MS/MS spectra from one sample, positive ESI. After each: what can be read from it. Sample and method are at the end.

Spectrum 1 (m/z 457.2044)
strong (>20%):
123.042 137.057 179.067 179.105 [C9H16NaO2+] 181.083 183.064 197.079 [C8H14NaO4+] 209.079 211.096 237.109 255.120 [C11H20NaO5+] 267.121 269.137 455.219
Assignment: C20H34NaO10+; most likely C20H34O10 as [M+Na]+. No structure assigned. A better scan would help confirm this. (p = 0.80). RT 9.2 min.

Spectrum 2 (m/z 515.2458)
strong (>20%):
97.066 [C6H9O+] 123.042 137.058 181.086 193.084 [C7H9N6O+] 195.099 197.079 [C6H9N6O2+] 209.079 237.109 239.091 251.126 255.122 267.121 513.270
Assignment: Best ion formula, uncertain: C21H35N6O9+. This spectrum alone may not be enough to confirm it. (p = 0.63). RT 9.2 min.

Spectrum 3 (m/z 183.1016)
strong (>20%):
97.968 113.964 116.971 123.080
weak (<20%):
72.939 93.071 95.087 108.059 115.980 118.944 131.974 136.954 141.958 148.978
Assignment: Best ion formula, uncertain: C10H15O3+. This spectrum alone may not be enough to confirm it. Some main peaks are unassigned, so the spectrum may be mixed. RT 9.8 min.

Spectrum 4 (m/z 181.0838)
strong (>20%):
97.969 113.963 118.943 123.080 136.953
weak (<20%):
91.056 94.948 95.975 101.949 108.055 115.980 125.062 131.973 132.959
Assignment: Likely inorganic or metal-containing ion. A better scan would help confirm this. (p = 0.74). RT 9.9 min.

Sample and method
Instrument: impact HD
Preparation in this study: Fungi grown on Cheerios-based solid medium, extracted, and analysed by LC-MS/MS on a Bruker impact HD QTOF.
Medium: Cheerios-based medium
Run type: medium control
Material: fungal culture extract
Study: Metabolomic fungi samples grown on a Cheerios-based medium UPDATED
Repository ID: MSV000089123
